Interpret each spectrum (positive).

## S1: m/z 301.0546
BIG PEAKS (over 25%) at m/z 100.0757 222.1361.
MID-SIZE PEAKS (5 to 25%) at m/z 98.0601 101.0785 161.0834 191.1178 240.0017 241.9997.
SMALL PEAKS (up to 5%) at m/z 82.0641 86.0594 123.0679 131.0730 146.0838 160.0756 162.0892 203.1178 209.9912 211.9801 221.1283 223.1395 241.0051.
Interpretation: Best ion formula, uncertain: C12H18BrN2O2+. (p = 0.61).
Peak formulas, by exact mass: 240.0017 = C10H11BrNO+ | 222.1361 = C12H18N2O2+• | 191.1178 = C11H15N2O+ | 161.0834 = C10H11NO+• | 100.0757 = C5H10NO+ | 98.0601 = C5H8NO+

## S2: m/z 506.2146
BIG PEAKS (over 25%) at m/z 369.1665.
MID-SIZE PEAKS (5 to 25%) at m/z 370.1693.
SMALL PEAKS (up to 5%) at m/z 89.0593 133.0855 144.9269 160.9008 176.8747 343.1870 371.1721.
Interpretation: Likely O=C(Nc1ccc(C(=O)O)cc1)Nc1ccc(-c2nc(N3CCOCC3)nc(N3CCOCC3)n2)cc1 (C25H27N7O5, [M+H]+). Likely class: Benzene and substituted derivatives. (p = 0.71).
Ranked candidates for C25H27N7O5 [M+H]+: O=C(Nc1ccc(C(=O)O)cc1)Nc1ccc(-c2nc(N3CCOCC3)nc(N3CCOCC3)n2)cc1 (71%) | none of these (29%)
Peak formulas, by exact mass: 369.1665 = C18H21N6O3+ (*C(=O)Nc1ccc(-c2nc(N3CCOCC3)nc(N3CCOCC3)n2)cc1)

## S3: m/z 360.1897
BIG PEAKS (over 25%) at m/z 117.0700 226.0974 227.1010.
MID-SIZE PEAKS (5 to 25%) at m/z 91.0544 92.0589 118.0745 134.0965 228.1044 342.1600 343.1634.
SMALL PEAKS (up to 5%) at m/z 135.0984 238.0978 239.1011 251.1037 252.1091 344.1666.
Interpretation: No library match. Formula: undetermined. Losses from the precursor: NH3 to 343.1634. Small ions: 134.0965 C9H12N+, 117.0700 C9H9+, 91.0544 C7H7+. Often a marker: 91.0544 (benzyl or tropylium); isomers are possible.

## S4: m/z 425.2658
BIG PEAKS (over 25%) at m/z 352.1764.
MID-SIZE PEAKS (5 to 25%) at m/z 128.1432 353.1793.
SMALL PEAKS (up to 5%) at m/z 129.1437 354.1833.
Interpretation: C23H33N6O2+; most likely C23H32N6O2 as [M+H]+. No structure assigned. (p = 0.83).
Ranked candidates for C23H32N6O2 [M+H]+: CCN(CC)CCCCNc1ncc2cc(-c3cc(OC)cc(OC)c3)c(N)nc2n1 (28%) | none of these (72%)
Peak formulas, by exact mass: 352.1764 = C19H22N5O2+ | 128.1432 = C8H18N+

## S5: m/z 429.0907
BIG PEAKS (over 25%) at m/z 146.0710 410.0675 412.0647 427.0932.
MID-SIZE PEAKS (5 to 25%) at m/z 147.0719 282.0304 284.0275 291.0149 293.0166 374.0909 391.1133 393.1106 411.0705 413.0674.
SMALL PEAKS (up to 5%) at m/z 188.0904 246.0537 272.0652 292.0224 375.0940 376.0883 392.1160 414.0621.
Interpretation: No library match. Formula: undetermined. Losses from the precursor: NH3 to 412.0647. Small ions: 146.0710 C8H8N3+.

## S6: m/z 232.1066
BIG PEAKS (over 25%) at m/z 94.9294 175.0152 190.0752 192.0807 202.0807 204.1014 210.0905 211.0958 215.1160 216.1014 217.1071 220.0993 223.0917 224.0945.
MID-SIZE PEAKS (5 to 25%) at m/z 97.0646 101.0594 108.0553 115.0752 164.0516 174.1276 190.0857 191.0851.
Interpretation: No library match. Formula: undetermined. Small ions: 115.0752 C6H11O2+, 108.0553 C5H6N3+, 101.0594 C5H9O2+, 97.0646 C6H9O+.

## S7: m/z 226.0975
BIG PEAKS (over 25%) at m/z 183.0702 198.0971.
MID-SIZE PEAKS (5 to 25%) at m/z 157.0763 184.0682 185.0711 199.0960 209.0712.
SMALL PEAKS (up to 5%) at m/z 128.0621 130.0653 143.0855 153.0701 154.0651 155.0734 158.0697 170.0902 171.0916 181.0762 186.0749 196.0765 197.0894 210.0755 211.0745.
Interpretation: Best ion formula, uncertain: C13H12N3O+. The call may need more than this one scan. Some main peaks are unassigned, so the spectrum may be mixed.

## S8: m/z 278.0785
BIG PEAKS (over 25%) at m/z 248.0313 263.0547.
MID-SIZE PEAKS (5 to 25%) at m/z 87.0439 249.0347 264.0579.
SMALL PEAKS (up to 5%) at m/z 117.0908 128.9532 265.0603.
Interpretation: Best ion formula, uncertain: C15H13NNaO3+. (p = 0.68).
Ranked candidates for C15H13NO3 [M+Na]+: 5,10-dimethoxy-1H-benzo[g]quinolin-2-one, COc1c2ccccc2c(OC)c2[nH]c(=O)ccc12 (20%) | none of these (80%)
Peak formulas, by exact mass: 263.0547 = C14H10NNaO3+• | 248.0313 = C13H7NNaO3+ | 87.0439 = C4H7O2+

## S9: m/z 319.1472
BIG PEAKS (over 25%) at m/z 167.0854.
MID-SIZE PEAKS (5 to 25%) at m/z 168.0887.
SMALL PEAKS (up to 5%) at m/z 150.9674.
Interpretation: Best ion formula, uncertain: C17H23N2O2S+. (p = 0.62).

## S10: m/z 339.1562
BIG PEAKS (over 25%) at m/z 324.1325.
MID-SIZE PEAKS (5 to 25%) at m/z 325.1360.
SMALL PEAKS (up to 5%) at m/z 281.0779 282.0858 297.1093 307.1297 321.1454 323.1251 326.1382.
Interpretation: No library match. Tentative formulas, best first: C14H28O7P+, score 0.60; C19H24NaO4+, score 0.17. The first would be C14H27O7P as [M+H]+.

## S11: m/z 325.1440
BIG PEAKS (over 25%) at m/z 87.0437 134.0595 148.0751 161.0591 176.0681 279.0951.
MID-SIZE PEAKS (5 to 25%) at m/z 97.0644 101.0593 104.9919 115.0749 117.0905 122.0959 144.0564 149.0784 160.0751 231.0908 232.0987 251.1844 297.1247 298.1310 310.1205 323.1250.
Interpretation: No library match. Formula: undetermined. Small ions: 134.0595 C8H8NO+, 122.0959 C8H12N+, 117.0905 C6H13O2+, 115.0749 C6H11O2+, 101.0593 C5H9O2+, 97.0644 C6H9O+, 87.0437 C4H7O2+.

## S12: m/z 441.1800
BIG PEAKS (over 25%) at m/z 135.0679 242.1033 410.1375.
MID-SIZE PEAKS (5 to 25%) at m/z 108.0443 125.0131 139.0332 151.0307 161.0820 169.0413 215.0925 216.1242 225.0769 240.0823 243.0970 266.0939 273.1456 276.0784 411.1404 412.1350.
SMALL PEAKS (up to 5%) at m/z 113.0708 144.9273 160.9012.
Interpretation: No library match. Formula: undetermined. Losses from the precursor: CH5N to 410.1375. Small ions: 161.0820 C8H9N4+, 108.0443 C6H6NO+.

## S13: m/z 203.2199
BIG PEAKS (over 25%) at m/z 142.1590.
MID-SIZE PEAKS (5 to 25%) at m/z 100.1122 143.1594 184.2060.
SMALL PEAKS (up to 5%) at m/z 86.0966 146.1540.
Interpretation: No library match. Formula: undetermined.

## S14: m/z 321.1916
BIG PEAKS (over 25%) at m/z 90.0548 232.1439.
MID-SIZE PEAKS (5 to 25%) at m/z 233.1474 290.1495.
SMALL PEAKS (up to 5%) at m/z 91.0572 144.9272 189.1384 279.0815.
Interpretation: Best ion formula, uncertain: C16H25N4O3+. (p = 0.51).
Ranked candidates for C16H24N4O3 [M+H]+: Cc1cc(NC(=O)NCCC(=O)O)cnc1N1CCCCC1C (12%) | none of these (88%)
Peak formulas, by exact mass: 290.1495 = C15H20N3O3+ | 232.1439 = C13H18N3O+ | 90.0548 = C3H8NO2+

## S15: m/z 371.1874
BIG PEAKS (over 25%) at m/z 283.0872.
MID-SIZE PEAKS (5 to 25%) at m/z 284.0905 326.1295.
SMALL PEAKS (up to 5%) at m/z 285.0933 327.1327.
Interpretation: Best ion formula, uncertain: C20H24FN4O2+. (p = 0.89).
Peak formulas, by exact mass: 326.1295 = C18H17FN3O2+ | 283.0872 = C16H12FN2O2+

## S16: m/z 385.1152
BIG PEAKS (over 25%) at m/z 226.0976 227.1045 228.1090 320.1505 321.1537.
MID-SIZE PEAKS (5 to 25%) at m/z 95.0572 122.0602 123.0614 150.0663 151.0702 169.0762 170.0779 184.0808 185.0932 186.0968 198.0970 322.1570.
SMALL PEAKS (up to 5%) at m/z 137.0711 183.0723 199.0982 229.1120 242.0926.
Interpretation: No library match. Formula: undetermined. Small ions: 169.0762 C11H9N2+, 122.0602 C7H8NO+.

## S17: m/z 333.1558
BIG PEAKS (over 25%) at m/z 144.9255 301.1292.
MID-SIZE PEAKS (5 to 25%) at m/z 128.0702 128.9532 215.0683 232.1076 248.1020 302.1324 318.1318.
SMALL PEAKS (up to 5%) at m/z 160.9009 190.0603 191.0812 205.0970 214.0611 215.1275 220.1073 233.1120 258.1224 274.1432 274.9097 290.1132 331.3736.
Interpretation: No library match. Formula: undetermined. Losses from the precursor: CH4O to 301.1292. Small ions: 128.0702 C6H10NO2+.

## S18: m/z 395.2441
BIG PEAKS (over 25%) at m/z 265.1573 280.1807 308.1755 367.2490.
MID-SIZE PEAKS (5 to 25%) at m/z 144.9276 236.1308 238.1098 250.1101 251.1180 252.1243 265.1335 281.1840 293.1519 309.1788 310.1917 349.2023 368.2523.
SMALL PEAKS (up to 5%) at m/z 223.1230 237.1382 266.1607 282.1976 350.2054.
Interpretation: Best ion formula, uncertain: C23H31N4O2+. (p = 0.59).
Ranked candidates for C23H30N4O2 [M+H]+: CC1CCN(c2ccc(NC(=O)c3ccc(CN4CCOCC4)cc3)cn2)CC1 (21%) | none of these (79%)
Peak formulas, by exact mass: 367.2490 = C22H31N4O+ | 349.2023 = C21H25N4O+ | 310.1917 = C19H24N3O+ | 308.1755 = C19H22N3O+ | 293.1519 = C18H19N3O+• | 280.1807 = C18H22N3+ | 265.1573 = C17H19N3+• | 265.1335 = C17H17N2O+ | 251.1180 = C16H15N2O+ | 237.1382 = C16H17N2+

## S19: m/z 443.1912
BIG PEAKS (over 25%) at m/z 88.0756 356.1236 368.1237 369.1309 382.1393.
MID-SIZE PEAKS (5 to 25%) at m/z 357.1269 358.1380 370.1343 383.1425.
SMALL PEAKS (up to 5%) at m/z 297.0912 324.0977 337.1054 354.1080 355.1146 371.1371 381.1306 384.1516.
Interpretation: [M+H]+ of C22H26N4O6; best candidate, uncertain: O=C1c2c(O)ccc(O)c2C(=O)c2c3c(cc(NCCNCCO)c21)N(CCO)CCN3. (p = 0.66).
Peak formulas, by exact mass: 382.1393 = C20H20N3O5+ | 369.1309 = C19H19N3O5+• | 368.1237 = C19H18N3O5+ | 356.1236 = C18H18N3O5+ | 88.0756 = C4H10NO+

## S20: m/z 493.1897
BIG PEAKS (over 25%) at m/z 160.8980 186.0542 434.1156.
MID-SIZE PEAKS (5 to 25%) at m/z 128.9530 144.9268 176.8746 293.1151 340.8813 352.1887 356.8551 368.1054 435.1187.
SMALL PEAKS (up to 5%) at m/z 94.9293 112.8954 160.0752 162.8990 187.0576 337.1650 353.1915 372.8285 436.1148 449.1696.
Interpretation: Best ion formula, uncertain: C26H29N4O4S+. (p = 0.57).
Peak formulas, by exact mass: 434.1156 = C23H20N3O4S+ | 368.1054 = C19H18N3O3S+ | 352.1887 = C20H24N4O2+• | 337.1650 = C19H21N4O2+ | 293.1151 = C17H15N3O2+•

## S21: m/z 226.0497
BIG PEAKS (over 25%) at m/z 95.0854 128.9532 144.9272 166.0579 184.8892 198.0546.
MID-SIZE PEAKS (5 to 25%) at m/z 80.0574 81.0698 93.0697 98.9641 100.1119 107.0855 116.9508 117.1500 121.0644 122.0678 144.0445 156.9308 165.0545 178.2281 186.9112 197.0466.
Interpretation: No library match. Formula: undetermined. Losses from the precursor: CO to 198.0546.

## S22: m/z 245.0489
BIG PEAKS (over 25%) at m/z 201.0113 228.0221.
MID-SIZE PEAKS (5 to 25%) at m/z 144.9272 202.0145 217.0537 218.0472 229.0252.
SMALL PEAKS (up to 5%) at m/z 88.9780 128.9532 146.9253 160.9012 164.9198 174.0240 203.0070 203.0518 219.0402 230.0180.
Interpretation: C11H9N4OS+; most likely C11H8N4OS as [M+H]+. No structure assigned. (p = 0.72).
Peak formulas, by exact mass: 228.0221 = C11H6N3OS+ | 217.0537 = C10H9N4S+
